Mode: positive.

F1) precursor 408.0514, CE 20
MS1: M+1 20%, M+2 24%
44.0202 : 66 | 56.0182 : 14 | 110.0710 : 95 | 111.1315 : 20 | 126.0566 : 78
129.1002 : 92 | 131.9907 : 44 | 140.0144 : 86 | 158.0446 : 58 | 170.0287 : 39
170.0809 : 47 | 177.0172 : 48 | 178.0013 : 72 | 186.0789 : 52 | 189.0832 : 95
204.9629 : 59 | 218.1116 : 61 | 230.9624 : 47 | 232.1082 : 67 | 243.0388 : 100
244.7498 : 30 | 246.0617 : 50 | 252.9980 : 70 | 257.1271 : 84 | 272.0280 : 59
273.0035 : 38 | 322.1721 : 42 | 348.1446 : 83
Fragments with one fitting formula: 170.0809 C8H12NO3+, 110.0710 C5H8N3+. Commonly read as 110.0710 (histidine immonium), though other structures fit. tR 186 s.

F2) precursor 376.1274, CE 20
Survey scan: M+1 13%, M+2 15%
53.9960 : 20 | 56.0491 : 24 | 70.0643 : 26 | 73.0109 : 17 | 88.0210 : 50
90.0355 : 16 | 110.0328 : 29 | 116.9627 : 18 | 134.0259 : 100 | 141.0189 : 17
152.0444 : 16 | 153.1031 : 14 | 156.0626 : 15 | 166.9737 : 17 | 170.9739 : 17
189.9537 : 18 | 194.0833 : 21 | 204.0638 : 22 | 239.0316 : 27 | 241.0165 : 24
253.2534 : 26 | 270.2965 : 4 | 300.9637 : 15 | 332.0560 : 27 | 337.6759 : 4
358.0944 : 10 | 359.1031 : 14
Fragments with one fitting formula: 152.0444 C6H6N3O2+, 70.0643 C4H8N+, 56.0491 C3H6N+. Commonly read as 70.0643 (proline immonium), though other structures fit. tR 188 s.

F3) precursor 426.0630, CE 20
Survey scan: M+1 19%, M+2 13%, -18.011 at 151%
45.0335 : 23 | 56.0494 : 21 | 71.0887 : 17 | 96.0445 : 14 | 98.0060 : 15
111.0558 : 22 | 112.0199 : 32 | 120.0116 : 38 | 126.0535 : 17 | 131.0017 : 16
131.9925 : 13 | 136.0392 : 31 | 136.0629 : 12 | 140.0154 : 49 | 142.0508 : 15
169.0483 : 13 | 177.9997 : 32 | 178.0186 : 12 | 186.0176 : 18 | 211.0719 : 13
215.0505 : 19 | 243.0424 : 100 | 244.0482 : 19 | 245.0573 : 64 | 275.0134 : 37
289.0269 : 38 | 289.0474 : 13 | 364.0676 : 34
Fragments with one fitting formula: 96.0445 C5H6NO+, 56.0494 C3H6N+, 45.0335 C2H5O+. tR 189 s.

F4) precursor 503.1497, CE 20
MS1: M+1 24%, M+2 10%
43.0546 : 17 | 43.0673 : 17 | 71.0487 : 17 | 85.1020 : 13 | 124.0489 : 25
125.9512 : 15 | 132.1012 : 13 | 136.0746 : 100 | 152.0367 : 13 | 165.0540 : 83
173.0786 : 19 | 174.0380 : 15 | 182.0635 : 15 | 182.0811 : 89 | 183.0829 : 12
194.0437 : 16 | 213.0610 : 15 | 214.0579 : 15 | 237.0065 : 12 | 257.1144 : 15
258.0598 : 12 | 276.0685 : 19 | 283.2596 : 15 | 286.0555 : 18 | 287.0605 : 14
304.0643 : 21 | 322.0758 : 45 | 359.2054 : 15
Fragments with one fitting formula: 132.1012 C6H14NO2+, 71.0487 C4H7O+, 43.0546 C3H7+. tR 191 s.

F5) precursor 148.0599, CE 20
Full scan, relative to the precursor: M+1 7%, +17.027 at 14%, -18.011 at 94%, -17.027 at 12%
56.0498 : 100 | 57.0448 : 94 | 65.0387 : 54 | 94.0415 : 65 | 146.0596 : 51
Tentative composition C5H10NO4+. Some main peaks are unassigned, so the spectrum may be mixed. tR 195 s.

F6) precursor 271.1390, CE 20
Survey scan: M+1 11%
42.0339 : 12 <C2H4N+> | 43.0186 : 15 <C2H3O+> | 44.0495 : 50 <C2H6N+> | 55.0182 : 9 <C3H3O+> | 55.0295 : 8 <C2H3N2+>
56.0497 : 9 <C3H6N+> | 57.0697 : 7 <C4H9+> | 60.0444 : 9 <C2H6NO+> | 69.0455 : 7 | 70.0649 : 57 <C4H8N+>
71.0480 : 8 <C4H7O+> | 72.0812 : 9 <C4H10N+> | 88.0747 : 9 <C4H10NO+> | 112.0733 : 8 | 113.0721 : 8
114.0646 : 9 | 138.1025 : 10 <C7H12N3+> | 158.0817 : 7 | 166.0963 : 100 <C8H12N3O+> | 167.1010 : 8
175.1074 : 10 <C7H15N2O3+ (C4H4N2O lost)> | 201.1010 : 7 | 208.1086 : 8 | 209.1010 : 7 | 229.1283 : 28 <C9H17N4O3+ (C2H2O lost)>
229.1442 : 7 | 253.1293 : 7 <C11H17N4O3+ (H2O lost)> | 271.1392 : 29 <C11H19N4O4+ (precursor)>
Tentative composition C11H19N4O4+. Class: Carboxylic acids and derivatives. Estimated probability 0.81. tR 196 s.

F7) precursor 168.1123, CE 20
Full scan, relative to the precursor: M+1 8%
42.4075 : 12 | 43.0386 : 45 | 70.0643 : 100 <C4H8N+ (C4H6N2O lost)> | 92.4028 : 12
Tentative composition C8H14N3O+. A better scan would help confirm this. Estimated probability 0.71. tR 202 s.

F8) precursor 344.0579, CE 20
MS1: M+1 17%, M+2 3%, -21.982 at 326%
43.0536 : 7 <C3H7+> | 58.0623 : 6 | 112.0375 : 5 | 119.0854 : 5 <C9H11+> | 121.0655 : 6
121.0745 : 6 | 121.8486 : 6 | 127.0400 : 7 | 132.1011 : 6 | 146.0598 : 7 <C9H8NO+>
149.0433 : 15 <C5H9O5+> | 151.0720 : 10 <C7H12NaO2+> | 152.0323 : 25 | 163.9752 : 6 | 167.0567 : 21 <C8H9NO3+•>
168.1018 : 28 | 169.0102 : 6 <C5H6NaO5+> | 169.0627 : 15 <C10H10NaO+> | 170.0427 : 54 | 171.0870 : 7
173.0108 : 6 | 197.0044 : 17 <C6H6NaO6+> | 215.0149 : 35 <C6H8NaO7+> | 225.0768 : 6 | 265.0896 : 8
266.0294 : 7 <C11H8NO7+ (H7NaO3 lost)> | 285.3236 : 6 | 344.0574 : 100 <C11H15NNaO10+ (precursor)>
Ion C11H15NNaO10+, likely [M+Na]+ of C11H15NO10; structure open. Class: Carboxylic acids and derivatives. This ion alone may not settle the call. Estimated probability 0.92. tR 205 s.

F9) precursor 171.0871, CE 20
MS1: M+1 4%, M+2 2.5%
43.0287 : 100 | 53.0125 : 20 <C2HN2+> | 54.0351 : 13 | 57.0321 : 39 | 57.9927 : 20 <CNO2+>
67.0185 : 20 <C4H3O+> | 68.0367 : 68 | 68.9793 : 27 | 70.0653 : 34 <C4H8N+> | 96.0672 : 23
104.1137 : 5 | 110.0332 : 16 | 139.0398 : 16 | 155.0569 : 17 | 156.0644 : 75 <C5H8N4O2+•>
156.1004 : 5
Tentative composition C6H11N4O2+. Estimated probability 0.68. tR 205 s.

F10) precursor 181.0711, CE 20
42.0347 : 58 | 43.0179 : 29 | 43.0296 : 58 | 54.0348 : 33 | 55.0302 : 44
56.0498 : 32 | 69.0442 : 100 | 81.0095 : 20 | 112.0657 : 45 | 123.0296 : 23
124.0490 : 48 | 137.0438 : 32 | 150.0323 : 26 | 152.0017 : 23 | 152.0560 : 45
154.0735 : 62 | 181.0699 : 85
Ion C7H9N4O2+, likely [M+H]+ of C7H8N4O2; structure open. tR 205 s.

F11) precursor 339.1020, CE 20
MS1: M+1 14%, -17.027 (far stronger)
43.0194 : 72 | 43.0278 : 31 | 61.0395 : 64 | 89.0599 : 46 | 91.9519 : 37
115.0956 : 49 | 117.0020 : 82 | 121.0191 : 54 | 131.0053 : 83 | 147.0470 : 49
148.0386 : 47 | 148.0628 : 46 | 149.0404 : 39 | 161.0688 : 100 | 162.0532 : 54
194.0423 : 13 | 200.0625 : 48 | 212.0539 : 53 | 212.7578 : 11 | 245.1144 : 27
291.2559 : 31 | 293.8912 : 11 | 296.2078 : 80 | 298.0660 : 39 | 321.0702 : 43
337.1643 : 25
Composition C11H19N2O10+; not identified further. This ion alone may not settle the call. tR 206 s.

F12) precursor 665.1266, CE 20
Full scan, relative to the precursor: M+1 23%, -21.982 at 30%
84.0450 : 8 <C4H6NO+> | 167.0549 : 7 <C5H11O6+> | 170.0406 : 14 | 200.0858 : 5 | 215.0197 : 5
216.0145 : 7 | 253.1153 : 7 <C10H18N2NaO4+> | 273.0631 : 7 | 322.0757 : 5 <C11H16NO10+> | 342.1032 : 5
344.0588 : 100 | 345.0598 : 20 | 346.0543 : 4 <C16H12NO8+> | 347.1518 : 4 | 364.1699 : 9
436.1494 : 7 | 492.1998 : 5
Tentative composition C22H30N2NaO20+. A better scan would help confirm this. Estimated probability 0.71. tR 206 s.

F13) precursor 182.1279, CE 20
41.0382 : 32 <C3H5+> | 42.0344 : 93 <C2H4N+> | 43.0282 : 80 | 44.0484 : 30 <C2H6N+> | 51.0225 : 56 <C4H3+>
55.0285 : 100 <C2H3N2+> | 56.0344 : 33 | 56.0481 : 41 | 62.9291 : 7 | 69.0437 : 31 <C3H5N2+>
100.1099 : 8 | 107.0221 : 37 | 110.0592 : 29 <C6H8NO+ (C3H8N2 lost)> | 124.0480 : 23 | 125.0463 : 29
126.9959 : 7
Tentative composition C9H16N3O+. Estimated probability 0.60. The spectrum may be mixed. tR 208 s.

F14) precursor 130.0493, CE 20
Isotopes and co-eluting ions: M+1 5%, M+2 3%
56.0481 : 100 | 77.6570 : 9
Tentative composition C5H8NO3+. A better scan would help confirm this. tR 208 s.

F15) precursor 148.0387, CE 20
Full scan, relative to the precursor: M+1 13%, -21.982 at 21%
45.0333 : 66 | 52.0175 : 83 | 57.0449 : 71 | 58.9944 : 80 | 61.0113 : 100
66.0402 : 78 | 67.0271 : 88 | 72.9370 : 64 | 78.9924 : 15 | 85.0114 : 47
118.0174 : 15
Tentative composition C8H6NO2+. Some main peaks are unassigned, so the spectrum may be mixed. tR 210 s.

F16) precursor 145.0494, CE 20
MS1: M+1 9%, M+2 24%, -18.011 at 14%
55.0169 : 100 <C3H3O+ (C3H6O3 lost)> | 117.0431 : 97
Composition C6H9O4+; not identified further. A better scan would help confirm this. Estimated probability 0.96. tR 210 s.

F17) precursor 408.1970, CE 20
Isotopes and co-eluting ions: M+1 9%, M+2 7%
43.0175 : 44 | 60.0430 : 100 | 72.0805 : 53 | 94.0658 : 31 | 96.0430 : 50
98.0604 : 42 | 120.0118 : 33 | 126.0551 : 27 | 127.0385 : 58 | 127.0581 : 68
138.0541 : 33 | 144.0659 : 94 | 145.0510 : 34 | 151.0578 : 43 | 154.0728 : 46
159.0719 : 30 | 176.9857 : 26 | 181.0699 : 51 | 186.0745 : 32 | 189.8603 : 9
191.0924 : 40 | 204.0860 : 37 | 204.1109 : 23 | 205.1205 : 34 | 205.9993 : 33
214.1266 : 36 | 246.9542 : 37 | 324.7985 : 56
Fragments with one fitting formula: 138.0541 C7H8NO2+, 127.0385 C6H7O3+, 126.0551 C6H8NO2+, 72.0805 C4H10N+, 43.0175 C2H3O+. tR 212 s.

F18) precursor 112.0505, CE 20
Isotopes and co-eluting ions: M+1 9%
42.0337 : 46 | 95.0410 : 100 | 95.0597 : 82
Tentative composition C4H6N3O+. A better scan would help confirm this. Some main peaks are unassigned, so the spectrum may be mixed. tR 213 s.

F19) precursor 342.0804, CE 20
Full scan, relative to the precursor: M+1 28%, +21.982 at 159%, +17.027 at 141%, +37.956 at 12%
42.0339 : 8 <C2H4N+> | 58.9950 : 7 | 61.0389 : 14 | 87.0421 : 12 | 98.9836 : 8
113.0678 : 9 | 124.0517 : 8 | 141.0181 : 10 <C6H5O4+> | 143.0795 : 7 | 148.0391 : 100 <C8H6NO2+>
150.0513 : 10 | 150.0939 : 10 | 152.0314 : 14 | 156.0766 : 7 | 162.9810 : 8
164.9853 : 9 | 166.0499 : 15 <C8H8NO3+> | 166.0831 : 11 | 168.1210 : 10 | 170.0407 : 10
197.0040 : 10 | 209.0647 : 8 | 214.0593 : 10 | 215.0144 : 20 | 239.0412 : 8
269.0492 : 7 | 284.0356 : 12 | 298.0249 : 10
Tentative composition C14H16NO9+. Estimated probability 0.80. tR 213 s.

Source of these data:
Organism or sample type: Homo sapiens
Acquired on: Bruker TIMS tof MS
Study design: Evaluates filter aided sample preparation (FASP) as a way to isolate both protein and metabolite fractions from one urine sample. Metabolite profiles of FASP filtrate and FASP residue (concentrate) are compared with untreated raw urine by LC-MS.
Run details: material: urine; extract: FASP residue (concentrate); chromatography: Reversed phase; Bruker Intensity Solo 1.8 C18-2 (2.1 × 100 mm 1.8 μm 90 Å)
Title: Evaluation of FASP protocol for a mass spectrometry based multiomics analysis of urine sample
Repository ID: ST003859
